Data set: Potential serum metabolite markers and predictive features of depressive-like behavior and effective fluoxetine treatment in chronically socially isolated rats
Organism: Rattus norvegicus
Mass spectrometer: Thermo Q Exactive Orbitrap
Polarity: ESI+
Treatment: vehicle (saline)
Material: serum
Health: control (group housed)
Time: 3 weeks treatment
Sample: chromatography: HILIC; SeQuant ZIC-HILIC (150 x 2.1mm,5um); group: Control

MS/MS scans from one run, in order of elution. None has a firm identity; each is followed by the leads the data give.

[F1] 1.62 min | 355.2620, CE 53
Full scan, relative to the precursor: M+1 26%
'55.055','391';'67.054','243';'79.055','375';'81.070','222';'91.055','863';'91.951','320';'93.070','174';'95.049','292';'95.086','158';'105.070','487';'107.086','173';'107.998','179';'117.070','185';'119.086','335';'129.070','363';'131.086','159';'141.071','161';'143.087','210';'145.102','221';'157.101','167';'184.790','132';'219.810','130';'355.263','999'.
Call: The ion is C24H35O2+. A better scan would help confirm this.

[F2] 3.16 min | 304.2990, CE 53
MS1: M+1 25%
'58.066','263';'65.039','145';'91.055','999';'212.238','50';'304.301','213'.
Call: Assigned ions: 212.238 C14H30N+, 91.055 C7H7+, 65.039 C5H5+, 58.066 C3H8N+. Likely Benzododecinium, CCCCCCCCCCCC[N+](C)(C)Cc1ccccc1 or a close isomer (C21H38N, [M]+). Likely class: Benzene and substituted derivatives.
Ranked candidates for C21H38N [M]+: Benzododecinium, CCCCCCCCCCCC[N+](C)(C)Cc1ccccc1, p=0.90 | not listed, p=0.10

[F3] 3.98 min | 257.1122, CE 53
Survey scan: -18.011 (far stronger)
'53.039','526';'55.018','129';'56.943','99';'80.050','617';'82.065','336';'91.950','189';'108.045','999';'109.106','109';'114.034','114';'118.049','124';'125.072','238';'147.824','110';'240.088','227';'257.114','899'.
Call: Fragments: 240.088 C11H14NO5+, 125.072 C6H9N2O+, 108.045 C6H6NO+, 82.065 C5H8N+, 80.050 C5H6N+, 53.039 C4H5+. Likely formula C11H16N2O5 ([M+H]+, ion C11H17N2O5+).
Ranked candidates for C11H16N2O5 [M+H]+: 1-(beta-Ribofuranosyl)-1,4-dihydronicotinamide, NC(=O)C1=CN(C2OC(CO)C(O)C2O)C=CC1, p=0.49 | not listed, p=0.51

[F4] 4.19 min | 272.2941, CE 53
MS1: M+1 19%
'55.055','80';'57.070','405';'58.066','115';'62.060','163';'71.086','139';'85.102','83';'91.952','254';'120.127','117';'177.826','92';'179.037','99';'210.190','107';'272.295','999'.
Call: Fragment formulas: 62.060 C2H8NO+, 57.070 C4H9+. Best ion formula, uncertain: C17H38NO+.

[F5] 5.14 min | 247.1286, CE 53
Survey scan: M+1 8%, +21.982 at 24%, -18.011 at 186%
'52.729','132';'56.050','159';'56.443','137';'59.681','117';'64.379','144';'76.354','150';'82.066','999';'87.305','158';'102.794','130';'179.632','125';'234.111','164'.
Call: Fragments: 82.066 C5H8N+, 56.050 C3H6N+. Best ion formula, uncertain: C10H19N2O5+. Some main peaks are unassigned, so the spectrum may be mixed.

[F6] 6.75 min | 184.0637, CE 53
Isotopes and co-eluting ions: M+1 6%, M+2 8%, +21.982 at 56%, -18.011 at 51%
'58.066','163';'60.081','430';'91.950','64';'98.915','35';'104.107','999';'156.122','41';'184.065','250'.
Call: Fragments: 104.107 C5H14NO+, 60.081 C3H10N+, 58.066 C3H8N+. Likely choline sulfate, C[N+](C)(C)CCOS(=O)(=O)[O-] (C5H13NO4S, [M+H]+). Likely class: Organic sulfuric acids and derivatives.
Ranked candidates for C5H13NO4S [M+H]+: choline sulfate, C[N+](C)(C)CCOS(=O)(=O)[O-], p=0.82 | not listed, p=0.18

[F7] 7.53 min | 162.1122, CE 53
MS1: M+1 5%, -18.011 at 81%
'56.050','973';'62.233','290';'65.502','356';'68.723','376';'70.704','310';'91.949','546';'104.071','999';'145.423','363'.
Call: Peaks explained: 104.071 C4H10NO2+, 56.050 C3H6N+. The ion is C7H16NO3+. Some main peaks are unassigned, so the spectrum may be mixed.

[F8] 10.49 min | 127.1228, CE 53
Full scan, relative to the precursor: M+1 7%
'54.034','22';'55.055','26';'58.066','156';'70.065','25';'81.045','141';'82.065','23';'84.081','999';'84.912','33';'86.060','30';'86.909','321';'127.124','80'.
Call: Peaks explained: 84.081 C5H10N+, 58.066 C3H8N+. Likely formula C7H14N2 ([M+H]+, ion C7H15N2+).

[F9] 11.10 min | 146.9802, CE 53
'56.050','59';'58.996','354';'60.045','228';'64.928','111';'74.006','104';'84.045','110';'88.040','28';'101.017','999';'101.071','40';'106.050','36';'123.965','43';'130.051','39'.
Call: No annotation. The spectrum may be mixed.

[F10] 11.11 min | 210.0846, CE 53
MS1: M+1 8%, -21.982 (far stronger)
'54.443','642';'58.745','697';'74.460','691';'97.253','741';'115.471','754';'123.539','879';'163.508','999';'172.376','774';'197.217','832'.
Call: The ion is C7H13N3NaO3+. This ion alone may not settle the call. Some main peaks are unassigned, so the spectrum may be mixed.

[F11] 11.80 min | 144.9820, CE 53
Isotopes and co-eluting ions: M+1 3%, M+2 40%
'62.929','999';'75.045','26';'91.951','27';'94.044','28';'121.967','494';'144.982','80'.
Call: Likely inorganic or metal-containing ion.

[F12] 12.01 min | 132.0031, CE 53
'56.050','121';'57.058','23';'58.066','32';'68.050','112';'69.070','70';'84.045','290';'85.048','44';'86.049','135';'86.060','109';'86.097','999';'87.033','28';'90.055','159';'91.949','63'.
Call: No confident match or formula. The spectrum may be mixed.

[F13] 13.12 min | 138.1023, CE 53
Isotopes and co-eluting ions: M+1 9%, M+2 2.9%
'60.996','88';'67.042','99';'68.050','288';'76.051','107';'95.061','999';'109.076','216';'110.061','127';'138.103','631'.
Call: Formula candidates: C7H12N3+ (70% of fragment height). Top candidate: [M+H]+ of C7H11N3. Under C7H12N3+: peaks explained: 109.076 C6H9N2+, 95.061 C5H7N2+, 68.050 C4H6N+.

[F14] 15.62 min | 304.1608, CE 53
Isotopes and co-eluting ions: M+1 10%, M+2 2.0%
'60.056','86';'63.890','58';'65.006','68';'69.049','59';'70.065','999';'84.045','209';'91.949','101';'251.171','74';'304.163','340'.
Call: Peaks explained: 84.045 C4H6NO+, 70.065 C4H8N+. Likely formula C11H21N5O5 ([M+H]+, ion C11H22N5O5+). Likely class: Carboxylic acids and derivatives.

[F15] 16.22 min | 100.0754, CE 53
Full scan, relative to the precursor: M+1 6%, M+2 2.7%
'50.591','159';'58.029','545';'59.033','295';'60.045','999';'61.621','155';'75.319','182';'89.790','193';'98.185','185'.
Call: Assigned ions: 60.045 C2H6NO+, 58.029 C2H4NO+. The ion is C5H10NO+.

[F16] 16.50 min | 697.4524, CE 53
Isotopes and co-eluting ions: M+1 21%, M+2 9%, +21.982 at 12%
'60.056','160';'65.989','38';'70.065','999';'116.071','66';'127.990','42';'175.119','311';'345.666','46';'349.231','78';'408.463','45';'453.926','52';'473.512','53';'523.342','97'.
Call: Unknown.
